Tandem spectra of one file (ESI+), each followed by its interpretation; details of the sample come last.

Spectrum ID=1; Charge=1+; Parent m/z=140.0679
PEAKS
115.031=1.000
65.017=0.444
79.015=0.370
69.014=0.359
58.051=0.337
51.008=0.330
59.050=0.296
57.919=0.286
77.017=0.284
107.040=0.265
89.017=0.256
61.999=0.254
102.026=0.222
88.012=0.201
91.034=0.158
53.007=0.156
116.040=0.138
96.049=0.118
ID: Ion formula probably C5H11NNaO2+. This scan alone may not settle the call. Some main peaks are unassigned, so the spectrum may be mixed. Retention time: 0.8 min.

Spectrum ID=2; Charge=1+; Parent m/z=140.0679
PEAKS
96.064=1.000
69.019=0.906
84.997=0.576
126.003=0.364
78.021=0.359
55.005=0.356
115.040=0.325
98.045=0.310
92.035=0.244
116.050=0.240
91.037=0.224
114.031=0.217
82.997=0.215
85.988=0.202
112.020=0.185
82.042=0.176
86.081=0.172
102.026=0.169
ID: Ion formula probably C5H11NNaO2+. This scan alone may not settle the call. Some main peaks are unassigned, so the spectrum may be mixed. Retention time: 0.8 min.

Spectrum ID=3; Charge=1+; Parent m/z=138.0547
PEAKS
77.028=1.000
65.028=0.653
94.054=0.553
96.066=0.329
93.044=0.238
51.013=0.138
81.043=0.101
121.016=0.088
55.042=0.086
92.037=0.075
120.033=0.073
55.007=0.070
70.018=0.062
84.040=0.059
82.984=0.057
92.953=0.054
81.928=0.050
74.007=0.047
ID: Ion formula probably C7H8NO2+. This scan alone may not settle the call. Some main peaks are unassigned, so the spectrum may be mixed. Retention time: 0.9 min.

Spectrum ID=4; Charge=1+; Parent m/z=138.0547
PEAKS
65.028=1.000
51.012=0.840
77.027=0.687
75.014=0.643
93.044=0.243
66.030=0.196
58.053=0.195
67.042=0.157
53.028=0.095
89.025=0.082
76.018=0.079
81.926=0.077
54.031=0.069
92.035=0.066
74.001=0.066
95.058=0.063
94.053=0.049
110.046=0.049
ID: Ion formula probably C7H8NO2+. This scan alone may not settle the call. Some main peaks are unassigned, so the spectrum may be mixed. Retention time: 0.9 min.

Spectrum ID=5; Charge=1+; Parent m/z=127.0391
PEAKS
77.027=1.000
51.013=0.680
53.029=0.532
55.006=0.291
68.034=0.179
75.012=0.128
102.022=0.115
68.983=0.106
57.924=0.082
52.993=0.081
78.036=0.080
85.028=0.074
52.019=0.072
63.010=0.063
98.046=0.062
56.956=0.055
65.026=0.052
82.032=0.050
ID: The ion is C6H7O3+. This scan alone may not settle the call. Some main peaks are unassigned, so the spectrum may be mixed. Retention time: 0.9 min.

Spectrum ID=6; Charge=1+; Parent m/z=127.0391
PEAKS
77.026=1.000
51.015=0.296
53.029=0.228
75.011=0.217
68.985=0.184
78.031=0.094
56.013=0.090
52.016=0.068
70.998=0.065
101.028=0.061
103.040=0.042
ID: The ion is C6H7O3+. This scan alone may not settle the call. Some main peaks are unassigned, so the spectrum may be mixed. Retention time: 0.9 min.

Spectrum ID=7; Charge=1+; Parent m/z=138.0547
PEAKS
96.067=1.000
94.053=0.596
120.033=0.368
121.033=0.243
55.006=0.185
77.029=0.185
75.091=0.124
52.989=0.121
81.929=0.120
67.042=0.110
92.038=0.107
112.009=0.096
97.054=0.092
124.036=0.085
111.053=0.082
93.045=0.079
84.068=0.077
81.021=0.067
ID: Ion formula probably C7H8NO2+. This scan alone may not settle the call. Retention time: 0.9 min.

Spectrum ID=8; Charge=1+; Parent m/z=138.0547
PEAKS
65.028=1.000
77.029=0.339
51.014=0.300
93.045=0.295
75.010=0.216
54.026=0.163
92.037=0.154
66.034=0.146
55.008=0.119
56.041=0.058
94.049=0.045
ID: Ion formula probably C7H8NO2+. This scan alone may not settle the call. Some main peaks are unassigned, so the spectrum may be mixed. Retention time: 0.9 min.

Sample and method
Source: Antarctic bacteria
Acquired on: Agilent QTOF
Study: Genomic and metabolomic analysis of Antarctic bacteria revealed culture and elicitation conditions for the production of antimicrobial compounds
Tags: Metabolome, Antarctic, Bacteria
MassIVE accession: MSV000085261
